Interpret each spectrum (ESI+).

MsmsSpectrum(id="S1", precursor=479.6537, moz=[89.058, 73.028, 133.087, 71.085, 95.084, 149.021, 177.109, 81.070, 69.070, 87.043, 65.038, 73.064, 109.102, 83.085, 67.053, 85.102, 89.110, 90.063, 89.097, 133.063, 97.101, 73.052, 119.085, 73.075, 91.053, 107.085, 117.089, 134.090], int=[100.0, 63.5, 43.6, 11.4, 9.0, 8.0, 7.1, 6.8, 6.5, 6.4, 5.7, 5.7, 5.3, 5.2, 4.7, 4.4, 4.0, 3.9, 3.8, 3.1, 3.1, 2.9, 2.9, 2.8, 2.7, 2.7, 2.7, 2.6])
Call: Likely siloxane background ion. A better scan would help confirm this. (p = 0.86). Retention 12.1 min.

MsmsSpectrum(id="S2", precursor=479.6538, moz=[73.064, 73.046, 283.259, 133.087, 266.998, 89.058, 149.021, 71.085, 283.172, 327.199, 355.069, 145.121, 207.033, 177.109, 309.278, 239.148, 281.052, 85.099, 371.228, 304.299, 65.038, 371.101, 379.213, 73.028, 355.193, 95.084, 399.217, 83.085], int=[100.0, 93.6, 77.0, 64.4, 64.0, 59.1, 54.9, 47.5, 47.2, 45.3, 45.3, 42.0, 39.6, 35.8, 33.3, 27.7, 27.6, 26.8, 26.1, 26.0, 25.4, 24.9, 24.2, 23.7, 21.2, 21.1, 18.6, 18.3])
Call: By mass alone: 73.028 C3H5O2+. Retention 12.1 min.

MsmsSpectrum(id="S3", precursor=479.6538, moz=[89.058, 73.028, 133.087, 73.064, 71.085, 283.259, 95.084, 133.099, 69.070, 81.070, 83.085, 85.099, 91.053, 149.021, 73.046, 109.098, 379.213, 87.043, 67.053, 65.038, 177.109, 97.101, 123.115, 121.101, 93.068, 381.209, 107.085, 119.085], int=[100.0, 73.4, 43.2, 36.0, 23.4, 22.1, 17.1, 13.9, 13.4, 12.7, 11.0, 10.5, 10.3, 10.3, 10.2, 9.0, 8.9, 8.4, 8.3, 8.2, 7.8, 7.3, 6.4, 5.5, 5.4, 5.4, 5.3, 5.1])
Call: Likely siloxane background ion. A better scan would help confirm this. (p = 0.92). Retention 12.1 min.

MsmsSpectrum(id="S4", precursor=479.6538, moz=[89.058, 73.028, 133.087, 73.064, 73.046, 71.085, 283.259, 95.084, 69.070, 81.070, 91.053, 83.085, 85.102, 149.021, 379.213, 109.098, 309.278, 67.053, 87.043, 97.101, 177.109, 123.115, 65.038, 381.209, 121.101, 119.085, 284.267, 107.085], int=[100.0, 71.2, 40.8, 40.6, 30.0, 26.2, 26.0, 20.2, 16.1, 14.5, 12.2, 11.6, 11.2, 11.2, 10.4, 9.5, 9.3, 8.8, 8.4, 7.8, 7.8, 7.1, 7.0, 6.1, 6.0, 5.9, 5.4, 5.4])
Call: Likely siloxane background ion. A better scan would help confirm this. (p = 0.92). Retention 12.1 min.

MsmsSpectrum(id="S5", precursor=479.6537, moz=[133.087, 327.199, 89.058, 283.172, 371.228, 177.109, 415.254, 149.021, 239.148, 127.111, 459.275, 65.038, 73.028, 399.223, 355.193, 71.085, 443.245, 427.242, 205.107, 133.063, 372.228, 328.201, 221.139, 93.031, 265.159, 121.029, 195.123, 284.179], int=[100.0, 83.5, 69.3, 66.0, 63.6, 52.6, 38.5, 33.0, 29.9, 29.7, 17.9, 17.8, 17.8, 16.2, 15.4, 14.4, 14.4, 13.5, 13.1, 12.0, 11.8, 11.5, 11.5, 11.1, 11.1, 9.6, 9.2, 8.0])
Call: Likely siloxane background ion. A better scan would help confirm this. (p = 0.88). Retention 12.0 min.

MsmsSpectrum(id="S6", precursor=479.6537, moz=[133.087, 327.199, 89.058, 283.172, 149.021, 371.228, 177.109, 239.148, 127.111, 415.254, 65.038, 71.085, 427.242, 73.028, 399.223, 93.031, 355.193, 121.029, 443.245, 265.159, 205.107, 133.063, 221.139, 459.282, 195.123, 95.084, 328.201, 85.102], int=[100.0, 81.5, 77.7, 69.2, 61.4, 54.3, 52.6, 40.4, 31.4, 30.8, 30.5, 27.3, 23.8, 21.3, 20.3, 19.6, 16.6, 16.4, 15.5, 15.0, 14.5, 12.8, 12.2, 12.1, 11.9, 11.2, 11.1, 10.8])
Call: Likely siloxane background ion. A better scan would help confirm this. (p = 0.79). Retention 12.1 min.

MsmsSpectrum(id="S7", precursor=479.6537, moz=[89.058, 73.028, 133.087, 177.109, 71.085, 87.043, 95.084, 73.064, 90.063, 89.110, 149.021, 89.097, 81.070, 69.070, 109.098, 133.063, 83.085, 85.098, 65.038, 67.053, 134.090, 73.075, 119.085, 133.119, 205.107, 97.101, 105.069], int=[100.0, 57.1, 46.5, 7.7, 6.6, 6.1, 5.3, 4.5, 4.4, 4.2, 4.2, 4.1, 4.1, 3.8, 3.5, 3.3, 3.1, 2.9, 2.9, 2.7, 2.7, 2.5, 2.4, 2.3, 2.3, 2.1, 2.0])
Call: Likely siloxane background ion. A better scan would help confirm this. (p = 0.83). Retention 12.0 min.

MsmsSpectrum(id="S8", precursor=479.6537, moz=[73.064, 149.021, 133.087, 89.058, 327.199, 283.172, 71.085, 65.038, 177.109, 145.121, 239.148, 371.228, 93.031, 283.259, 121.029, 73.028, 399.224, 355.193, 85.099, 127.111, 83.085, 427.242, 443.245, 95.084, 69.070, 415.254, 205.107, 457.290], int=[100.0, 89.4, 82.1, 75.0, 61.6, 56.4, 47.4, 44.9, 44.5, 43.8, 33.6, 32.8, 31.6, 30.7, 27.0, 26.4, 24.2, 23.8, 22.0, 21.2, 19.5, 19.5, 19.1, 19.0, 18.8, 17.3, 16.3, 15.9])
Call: Likely siloxane background ion. A better scan would help confirm this. (p = 0.88). Retention 12.1 min.

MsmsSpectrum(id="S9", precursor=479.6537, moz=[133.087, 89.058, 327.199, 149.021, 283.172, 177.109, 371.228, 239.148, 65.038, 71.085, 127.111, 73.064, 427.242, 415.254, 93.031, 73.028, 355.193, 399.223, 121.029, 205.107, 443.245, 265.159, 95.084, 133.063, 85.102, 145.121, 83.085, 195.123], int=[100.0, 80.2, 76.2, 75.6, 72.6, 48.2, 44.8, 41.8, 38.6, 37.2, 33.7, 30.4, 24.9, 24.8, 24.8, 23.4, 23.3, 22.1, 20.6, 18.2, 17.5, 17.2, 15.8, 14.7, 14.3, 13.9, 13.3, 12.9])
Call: Likely siloxane background ion. A better scan would help confirm this. (p = 0.84). Retention 12.1 min.

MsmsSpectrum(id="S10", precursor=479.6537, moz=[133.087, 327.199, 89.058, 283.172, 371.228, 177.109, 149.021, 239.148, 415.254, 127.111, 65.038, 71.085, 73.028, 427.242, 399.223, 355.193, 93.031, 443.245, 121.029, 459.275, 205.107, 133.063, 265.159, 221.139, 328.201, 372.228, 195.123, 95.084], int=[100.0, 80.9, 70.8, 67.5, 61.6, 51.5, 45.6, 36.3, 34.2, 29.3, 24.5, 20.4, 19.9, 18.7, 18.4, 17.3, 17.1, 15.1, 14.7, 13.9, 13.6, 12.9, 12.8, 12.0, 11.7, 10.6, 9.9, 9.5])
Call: Likely siloxane background ion. A better scan would help confirm this. (p = 0.87). Retention 12.1 min.

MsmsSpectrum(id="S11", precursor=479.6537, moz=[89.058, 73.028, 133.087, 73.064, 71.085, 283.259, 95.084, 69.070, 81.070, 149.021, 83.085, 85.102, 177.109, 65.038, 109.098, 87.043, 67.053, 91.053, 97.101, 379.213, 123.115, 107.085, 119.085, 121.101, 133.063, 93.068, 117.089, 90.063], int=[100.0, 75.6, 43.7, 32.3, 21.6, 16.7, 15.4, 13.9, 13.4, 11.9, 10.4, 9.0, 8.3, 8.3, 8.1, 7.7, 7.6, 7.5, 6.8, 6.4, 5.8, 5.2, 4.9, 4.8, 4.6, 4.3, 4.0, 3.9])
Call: Likely siloxane background ion. A better scan would help confirm this. (p = 0.91). Retention 12.1 min.

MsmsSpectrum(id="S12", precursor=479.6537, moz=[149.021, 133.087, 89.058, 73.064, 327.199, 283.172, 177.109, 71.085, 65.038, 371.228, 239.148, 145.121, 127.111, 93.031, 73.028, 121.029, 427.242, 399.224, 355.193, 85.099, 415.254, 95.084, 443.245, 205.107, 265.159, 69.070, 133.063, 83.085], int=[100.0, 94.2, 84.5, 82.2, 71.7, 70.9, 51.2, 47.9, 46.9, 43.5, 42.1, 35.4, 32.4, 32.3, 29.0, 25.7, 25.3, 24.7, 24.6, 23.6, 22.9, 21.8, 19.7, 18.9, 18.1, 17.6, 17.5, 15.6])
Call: Likely siloxane background ion. A better scan would help confirm this. (p = 0.88). Retention 12.1 min.

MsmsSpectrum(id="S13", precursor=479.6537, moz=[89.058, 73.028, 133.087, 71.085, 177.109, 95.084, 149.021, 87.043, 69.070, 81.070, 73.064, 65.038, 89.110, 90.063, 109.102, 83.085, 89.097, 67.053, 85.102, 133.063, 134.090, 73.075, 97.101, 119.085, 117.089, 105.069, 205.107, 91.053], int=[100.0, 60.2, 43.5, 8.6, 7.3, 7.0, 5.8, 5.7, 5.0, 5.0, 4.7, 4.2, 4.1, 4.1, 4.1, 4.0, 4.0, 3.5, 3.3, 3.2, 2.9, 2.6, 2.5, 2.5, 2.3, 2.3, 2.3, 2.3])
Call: Likely siloxane background ion. A better scan would help confirm this. (p = 0.84). Retention 12.0 min.

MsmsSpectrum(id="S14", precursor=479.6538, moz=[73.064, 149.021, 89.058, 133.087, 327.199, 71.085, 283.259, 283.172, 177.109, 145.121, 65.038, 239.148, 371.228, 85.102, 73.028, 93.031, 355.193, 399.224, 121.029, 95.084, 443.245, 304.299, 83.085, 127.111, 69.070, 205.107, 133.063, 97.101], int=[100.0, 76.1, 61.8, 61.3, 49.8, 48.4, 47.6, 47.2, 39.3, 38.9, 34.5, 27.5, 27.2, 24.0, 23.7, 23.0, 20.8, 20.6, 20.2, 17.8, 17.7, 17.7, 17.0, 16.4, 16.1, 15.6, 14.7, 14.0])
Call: Likely siloxane background ion. A better scan would help confirm this. (p = 0.91). Retention 12.1 min.

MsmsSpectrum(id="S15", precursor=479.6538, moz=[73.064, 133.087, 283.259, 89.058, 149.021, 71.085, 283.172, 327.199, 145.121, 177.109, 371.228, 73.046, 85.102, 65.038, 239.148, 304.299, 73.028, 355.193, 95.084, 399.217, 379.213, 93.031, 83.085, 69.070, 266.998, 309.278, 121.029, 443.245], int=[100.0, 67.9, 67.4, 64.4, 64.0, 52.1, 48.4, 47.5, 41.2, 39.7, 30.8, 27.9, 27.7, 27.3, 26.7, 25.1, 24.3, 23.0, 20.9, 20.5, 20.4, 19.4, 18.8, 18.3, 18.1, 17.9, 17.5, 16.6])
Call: Likely siloxane background ion. A better scan would help confirm this. (p = 0.90). Retention 12.1 min.

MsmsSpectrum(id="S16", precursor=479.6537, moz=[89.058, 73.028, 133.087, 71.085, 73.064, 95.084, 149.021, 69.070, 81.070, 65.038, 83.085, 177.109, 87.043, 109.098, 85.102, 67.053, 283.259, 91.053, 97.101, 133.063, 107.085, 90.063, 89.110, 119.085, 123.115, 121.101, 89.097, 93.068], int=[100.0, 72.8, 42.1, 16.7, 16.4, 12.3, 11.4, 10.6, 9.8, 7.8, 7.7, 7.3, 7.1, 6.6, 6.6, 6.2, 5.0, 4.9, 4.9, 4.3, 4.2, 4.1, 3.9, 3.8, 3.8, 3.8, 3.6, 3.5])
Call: Likely siloxane background ion. A better scan would help confirm this. (p = 0.89). Retention 12.1 min.

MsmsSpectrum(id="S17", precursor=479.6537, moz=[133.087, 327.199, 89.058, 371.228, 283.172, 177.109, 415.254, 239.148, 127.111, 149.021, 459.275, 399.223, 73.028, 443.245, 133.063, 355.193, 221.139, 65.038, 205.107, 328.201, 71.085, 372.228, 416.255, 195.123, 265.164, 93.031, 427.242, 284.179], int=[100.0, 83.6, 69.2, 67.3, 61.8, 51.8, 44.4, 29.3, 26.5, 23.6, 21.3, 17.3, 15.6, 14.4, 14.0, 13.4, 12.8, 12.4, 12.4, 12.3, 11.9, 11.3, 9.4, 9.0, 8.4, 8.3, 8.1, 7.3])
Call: Likely siloxane background ion. A better scan would help confirm this. (p = 0.88). Retention 12.0 min.

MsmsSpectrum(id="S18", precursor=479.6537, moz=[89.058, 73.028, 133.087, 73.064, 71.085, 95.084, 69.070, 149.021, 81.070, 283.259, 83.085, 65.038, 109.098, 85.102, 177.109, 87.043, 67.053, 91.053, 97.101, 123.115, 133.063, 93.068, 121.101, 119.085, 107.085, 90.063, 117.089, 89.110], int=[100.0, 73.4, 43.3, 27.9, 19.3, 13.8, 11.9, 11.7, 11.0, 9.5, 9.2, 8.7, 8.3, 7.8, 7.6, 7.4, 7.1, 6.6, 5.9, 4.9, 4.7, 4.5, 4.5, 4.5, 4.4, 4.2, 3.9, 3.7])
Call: Likely siloxane background ion. A better scan would help confirm this. (p = 0.90). Retention 12.1 min.

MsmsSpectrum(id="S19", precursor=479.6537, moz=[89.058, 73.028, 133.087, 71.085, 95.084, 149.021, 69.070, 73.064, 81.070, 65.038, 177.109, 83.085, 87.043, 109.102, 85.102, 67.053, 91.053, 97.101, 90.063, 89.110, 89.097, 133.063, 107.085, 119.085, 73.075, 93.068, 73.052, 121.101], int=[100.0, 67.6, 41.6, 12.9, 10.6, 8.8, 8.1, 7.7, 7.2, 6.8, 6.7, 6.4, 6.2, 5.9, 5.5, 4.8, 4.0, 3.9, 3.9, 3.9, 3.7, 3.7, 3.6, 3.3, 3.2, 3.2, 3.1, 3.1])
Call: Likely siloxane background ion. A better scan would help confirm this. (p = 0.88). Retention 12.1 min.

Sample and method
Source given for the study: Water
Preparation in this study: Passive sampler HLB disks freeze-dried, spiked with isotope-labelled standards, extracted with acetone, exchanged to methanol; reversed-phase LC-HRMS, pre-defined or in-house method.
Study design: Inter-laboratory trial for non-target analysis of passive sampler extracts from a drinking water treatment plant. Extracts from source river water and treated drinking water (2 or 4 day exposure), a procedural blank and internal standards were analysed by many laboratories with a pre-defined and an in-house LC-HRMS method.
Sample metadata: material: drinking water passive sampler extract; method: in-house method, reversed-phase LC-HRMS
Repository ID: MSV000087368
